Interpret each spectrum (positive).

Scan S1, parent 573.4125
major (over 10%): m/z 57.070 [C4H9+] 67.055 [C5H7+] 71.049 [C4H7O+] 71.086 [C5H11+] 81.070 [C6H9+] 95.086 [C7H11+] 109.101 [C8H13+] 127.112 [C8H15O+] 271.191 [C15H27O4+] 293.172 [C15H26NaO4+] 407.319 463.379 [C29H51O4+] 485.362 573.413 [precursor]
Identity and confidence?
Tentative composition C33H58NaO6+. Elutes at 10.0 min.

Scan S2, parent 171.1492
major (over 10%): m/z 72.045 [C3H6NO+ loss of C6H13N] 83.086 [C6H11+ loss of C3H8N2O] 89.071 [C3H9N2O+ loss of C6H10] 130.159 171.149 [precursor]
minor (up to 10%): m/z 55.055 57.070 [C4H9+] 88.939 90.074 106.949 116.972 120.965 129.965 147.969
Annotation?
[M+H]+ of C9H18N2O; best candidate, uncertain: 3-Cyclohexyl-1,1-dimethylurea, CN(C)C(=O)NC1CCCCC1. Elutes at 10.0 min.
Structure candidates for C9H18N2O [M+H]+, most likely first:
- 3-Cyclohexyl-1,1-dimethylurea, CN(C)C(=O)NC1CCCCC1 54%
- none of these 46%

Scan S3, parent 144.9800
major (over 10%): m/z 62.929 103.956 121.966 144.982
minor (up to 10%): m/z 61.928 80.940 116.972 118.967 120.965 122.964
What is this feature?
Reads as inorganic or metal-containing ion. Elutes at 10.0 min.

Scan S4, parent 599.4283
major (over 10%): m/z 57.070 [C4H9+] 67.055 [C5H7+] 71.049 [C4H7O+] 71.086 [C5H11+] 81.070 [C6H9+] 95.086 [C7H11+] 299.222 [C17H31O4+] 321.204 [C17H30NaO4+] 599.429 [precursor]
minor (up to 10%): m/z 109.101 [C8H13+] 127.111 [C8H15O+] 285.243 [C17H33O3+] 313.273 [C19H37O3+] 511.378
Which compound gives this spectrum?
Tentative composition C35H60NaO6+. Elutes at 10.0 min.

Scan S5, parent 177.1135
major (over 10%): m/z 136.087 [C7H10N3+ loss of C2H3N] 177.114 [precursor]
minor (up to 10%): m/z 88.021 90.072 97.023 127.944 134.072 [C7H8N3+ loss of C2H5N] 135.091 [C8H11N2+ loss of CH2N2] 136.097 137.094 [C7H11N3+•] 138.064 150.102 [C8H12N3+ loss of HCN] 154.097 160.087 [C9H10N3+ loss of NH3]
What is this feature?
Tentative composition C9H13N4+. Elutes at 10.0 min.

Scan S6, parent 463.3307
major (over 10%): m/z 239.082 [C14H11N2O2+] 251.081 [C15H11N2O2+] 252.087 350.199 [C22H26N2O2+•] 351.206 [C22H27N2O2+] 363.207 [C23H27N2O2+] 364.210 463.330 [precursor]
minor (up to 10%): m/z 57.070 [C4H9+] 71.086 [C5H11+] 236.071 334.180 [C22H24NO2+] 352.209 365.216
Which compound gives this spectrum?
Tentatively 1,4-bis(octylamino)anthracene-9,10-dione, CCCCCCCCNc1ccc(NCCCCCCCC)c2c1C(=O)c1ccccc1C2=O or a related isomer (C30H42N2O2, [M+H]+). Elutes at 10.0 min.
Structure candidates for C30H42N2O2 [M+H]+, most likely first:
- 1,4-bis(octylamino)anthracene-9,10-dione, CCCCCCCCNc1ccc(NCCCCCCCC)c2c1C(=O)c1ccccc1C2=O 26%
- 1,4-bis(2-ethylhexylamino)anthracene-9,10-dione, CCCCC(CC)CNc1ccc(NCC(CC)CCCC)c2c1C(=O)c1ccccc1C2=O 26%
- none of these 48%

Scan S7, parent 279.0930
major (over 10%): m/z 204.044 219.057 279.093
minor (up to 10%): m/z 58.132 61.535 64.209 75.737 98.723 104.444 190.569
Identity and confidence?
Composition C18H16OP+; not identified further. A better scan would help confirm this. Elutes at 10.1 min.

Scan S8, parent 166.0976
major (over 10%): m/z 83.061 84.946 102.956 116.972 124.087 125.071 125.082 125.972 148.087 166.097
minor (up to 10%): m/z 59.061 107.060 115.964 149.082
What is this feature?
Likely formula C8H11N3O ([M+H]+, ion C8H12N3O+). Elutes at 10.1 min.

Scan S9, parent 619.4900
major (over 10%): m/z 57.070 [C4H9+] 71.086 [C5H11+] 81.070 [C6H9+] 95.085 [C7H11+] 109.101 [C8H13+] 264.269 [C18H34N+] 265.271 619.491 [precursor]
minor (up to 10%): m/z 55.055 [C4H7+] 67.055 [C5H7+] 69.070 [C5H9+] 71.049 [C4H7O+] 123.117 [C9H15+] 299.221 [C17H31O4+]
Identity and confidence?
A weak lead: HexCer 27:1;O2, C33H63NO8, [M+NH4]+. Elutes at 10.1 min.

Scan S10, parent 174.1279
major (over 10%): m/z 132.081 [C9H10N+ loss of C3H6] 174.128 [precursor]
minor (up to 10%): m/z 57.070 [C4H9+] 59.050 75.096 110.841 118.065 [C8H8N+ loss of C4H8] 118.967 133.077 158.072 159.104 [C11H13N+•]
What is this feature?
[M+H]+ of C12H15N; best candidate, uncertain: 2,2,4-Trimethyl-1,2-dihydroquinoline, CC1=CC(C)(C)Nc2ccccc21. Elutes at 10.1 min.
Structure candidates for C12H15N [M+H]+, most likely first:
- 2,2,4-Trimethyl-1,2-dihydroquinoline, CC1=CC(C)(C)Nc2ccccc21 59%
- none of these 41%

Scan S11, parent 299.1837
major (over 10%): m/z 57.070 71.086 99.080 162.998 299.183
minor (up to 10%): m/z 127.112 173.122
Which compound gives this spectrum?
By mass alone: 127.112 C8H15O+, 99.080 C6H11O+, 71.086 C5H11+, 57.070 C4H9+. Formula: undetermined. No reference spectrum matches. Elutes at 10.1 min.

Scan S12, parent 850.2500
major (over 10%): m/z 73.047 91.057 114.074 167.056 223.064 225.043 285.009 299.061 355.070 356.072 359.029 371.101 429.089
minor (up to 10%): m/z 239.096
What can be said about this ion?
Reads as siloxane background ion. Elutes at 10.2 min.

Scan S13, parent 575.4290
major (over 10%): m/z 57.070 [C4H9+] 71.086 [C5H11+] 81.070 [C6H9+] 95.085 [C7H11+] 99.080 [C6H11O+] 327.252 [C19H35O4+] 575.429 [precursor]
minor (up to 10%): m/z 69.070 [C5H9+] 83.086 [C6H11+] 85.101 [C6H13+] 109.101 [C8H13+] 381.300 [C23H41O4+] 403.281 [C23H40NaO4+] 437.365
Identity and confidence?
Tentative composition C33H60NaO6+. Elutes at 10.2 min.

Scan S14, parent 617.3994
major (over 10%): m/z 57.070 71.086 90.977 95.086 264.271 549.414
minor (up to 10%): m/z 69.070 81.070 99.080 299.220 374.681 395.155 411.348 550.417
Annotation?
By mass alone: 99.080 C6H11O+, 95.086 C7H11+, 81.070 C6H9+, 71.086 C5H11+, 69.070 C5H9+, 57.070 C4H9+. Formula: undetermined. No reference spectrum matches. Elutes at 10.2 min.

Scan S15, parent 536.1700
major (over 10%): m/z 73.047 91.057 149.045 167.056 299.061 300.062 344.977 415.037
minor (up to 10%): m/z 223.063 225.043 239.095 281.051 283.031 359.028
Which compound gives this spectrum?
Reads as siloxane background ion. Elutes at 10.2 min.

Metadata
Source: Escherichia coli
Mass spectrometer: Q Exactive
Preparation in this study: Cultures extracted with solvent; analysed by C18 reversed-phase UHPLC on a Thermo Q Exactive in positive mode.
Method: C18 RP-UHPLC positive, Q Exactive
Data set: cheese cultures - Jan 2018
Repository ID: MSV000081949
